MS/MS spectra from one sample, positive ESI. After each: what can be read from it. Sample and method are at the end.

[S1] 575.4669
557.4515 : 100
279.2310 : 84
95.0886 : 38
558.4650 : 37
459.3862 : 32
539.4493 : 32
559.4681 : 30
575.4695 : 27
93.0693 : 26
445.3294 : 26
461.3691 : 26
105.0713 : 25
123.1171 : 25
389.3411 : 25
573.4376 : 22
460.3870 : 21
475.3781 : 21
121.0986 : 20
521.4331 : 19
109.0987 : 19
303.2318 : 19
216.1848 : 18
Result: Ion formula probably C36H63O5+. It comes off at 7.7 min.

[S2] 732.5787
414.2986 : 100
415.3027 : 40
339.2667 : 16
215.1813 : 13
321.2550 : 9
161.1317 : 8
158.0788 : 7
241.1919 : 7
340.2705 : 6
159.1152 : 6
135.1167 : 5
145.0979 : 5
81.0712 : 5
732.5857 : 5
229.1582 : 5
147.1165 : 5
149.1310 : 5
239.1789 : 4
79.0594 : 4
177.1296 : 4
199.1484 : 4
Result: C44H78NO7+; most likely C44H77NO7 as [M+H]+. No structure assigned. Confidence 0.83. It comes off at 7.7 min.
Candidates for C44H77NO7 [M+H]+, with the chance of each: CCCCCCC(O)CCCCCCCCCCC(=O)OC1CCC2(C)C(CCC3C2CC(O)C2(C)C(C(C)CCC(=O)NCC(=O)O)CCC32)C1 (in silico) (16%); other (84%)
Fragment ions: m/z 135.1167 C10H15+; m/z 147.1165 C11H15+; m/z 161.1317 C12H17+; m/z 199.1484 C15H19+; m/z 229.1582 C16H21O+; m/z 239.1789 C18H23+; m/z 321.2550 C24H33+; m/z 339.2667 C24H35O+; m/z 414.2986 C26H40NO3+

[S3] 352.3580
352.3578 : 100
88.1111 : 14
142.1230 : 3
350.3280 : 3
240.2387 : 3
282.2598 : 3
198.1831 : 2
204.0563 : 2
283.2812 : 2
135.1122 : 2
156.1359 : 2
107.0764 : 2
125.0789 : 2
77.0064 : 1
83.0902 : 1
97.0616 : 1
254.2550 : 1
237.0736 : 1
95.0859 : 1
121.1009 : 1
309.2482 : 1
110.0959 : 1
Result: Likely amylamine-C18:1, CCCCCCCCC=CCCCCCCCC(=O)NCCCCC or a close isomer (C23H45NO, [M+H]+). It comes off at 7.7 min.

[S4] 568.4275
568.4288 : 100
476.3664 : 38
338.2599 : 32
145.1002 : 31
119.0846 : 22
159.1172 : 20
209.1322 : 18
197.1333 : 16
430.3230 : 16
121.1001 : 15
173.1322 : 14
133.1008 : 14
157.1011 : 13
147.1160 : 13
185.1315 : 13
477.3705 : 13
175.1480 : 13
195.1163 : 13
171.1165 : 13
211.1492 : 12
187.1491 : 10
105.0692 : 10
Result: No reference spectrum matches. Candidate ion formulas, none certain: C36H59NO2P+ (100% of fragment height). Low-mass fragments fit 173.1322 C13H17+, 171.1165 C13H15+, 159.1172 C12H15+, 157.1011 C12H13+, 147.1160 C11H15+, 133.1008 C10H13+, 105.0692 C8H9+. It comes off at 7.8 min.

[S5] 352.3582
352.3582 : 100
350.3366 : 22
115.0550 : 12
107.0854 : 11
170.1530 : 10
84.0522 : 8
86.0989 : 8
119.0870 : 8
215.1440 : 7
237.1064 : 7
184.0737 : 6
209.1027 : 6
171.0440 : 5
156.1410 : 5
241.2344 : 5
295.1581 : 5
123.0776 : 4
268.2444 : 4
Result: Ion formula probably C23H46NO+. A better scan would help confirm this. It comes off at 7.7 min.

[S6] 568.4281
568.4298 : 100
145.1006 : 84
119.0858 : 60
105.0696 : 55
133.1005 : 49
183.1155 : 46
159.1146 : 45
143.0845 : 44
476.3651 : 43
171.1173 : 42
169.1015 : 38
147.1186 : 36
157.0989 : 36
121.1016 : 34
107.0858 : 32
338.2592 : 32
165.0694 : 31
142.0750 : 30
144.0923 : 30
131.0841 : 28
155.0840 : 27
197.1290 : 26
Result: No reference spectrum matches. Formula: undetermined. Low-mass fragments fit 171.1173 C13H15+, 169.1015 C13H13+, 145.1006 C11H13+, 133.1005 C10H13+, 121.1016 C9H13+, 119.0858 C9H11+, 107.0858 C8H11+, 105.0696 C8H9+. It comes off at 7.8 min.

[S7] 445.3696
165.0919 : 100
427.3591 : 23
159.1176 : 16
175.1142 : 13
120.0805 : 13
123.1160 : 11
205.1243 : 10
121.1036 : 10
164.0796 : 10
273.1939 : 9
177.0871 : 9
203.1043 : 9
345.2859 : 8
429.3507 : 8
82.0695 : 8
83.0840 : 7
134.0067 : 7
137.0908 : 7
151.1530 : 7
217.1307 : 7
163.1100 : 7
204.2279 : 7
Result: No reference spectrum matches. Candidate ion formulas, none certain: C29H49O3+ (32% of fragment height); C26H53O3S+ (41% of fragment height). Assuming C29H49O3+: main product ions: 427.3591 C29H47O2+, 165.0919 C10H13O2+, 159.1176 C12H15+, 123.1160 C9H15+. Mass differences fit H2O to 427.3591. It comes off at 7.6 min.

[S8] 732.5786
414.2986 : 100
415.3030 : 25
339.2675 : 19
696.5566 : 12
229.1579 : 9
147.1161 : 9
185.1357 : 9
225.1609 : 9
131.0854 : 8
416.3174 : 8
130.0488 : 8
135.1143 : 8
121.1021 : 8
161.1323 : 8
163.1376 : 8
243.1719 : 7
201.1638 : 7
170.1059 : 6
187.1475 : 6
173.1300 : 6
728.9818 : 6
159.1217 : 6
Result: C44H78NO7+; most likely C44H77NO7 as [M+H]+. No structure assigned. A better scan would help confirm this. Confidence 0.81. It comes off at 7.7 min.
Candidates for C44H77NO7 [M+H]+, with the chance of each: CCCCCCC(O)CCCCCCCCCCC(=O)OC1CCC2(C)C(CCC3C2CC(O)C2(C)C(C(C)CCC(=O)NCC(=O)O)CCC32)C1 (in silico) (13%); other (87%)
Fragment ions: m/z 130.0488 C5H8NO3+; m/z 131.0854 C10H11+; m/z 147.1161 C11H15+; m/z 161.1323 C12H17+; m/z 187.1475 C14H19+; m/z 201.1638 C15H21+; m/z 229.1579 C16H21O+; m/z 339.2675 C24H35O+; m/z 414.2986 C26H40NO3+; m/z 416.3174 C26H42NO3+; m/z 696.5566 C44H74NO5+

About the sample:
Organism: Homo sapiens
Instrument: maXis
Run details: material: feces; clinical group: healthy; extract: methanol-water (1:1); method: reverse phase C18, ESI positive, maXis II
Study: twin study
Keywords: fecal, NAFLD, twins
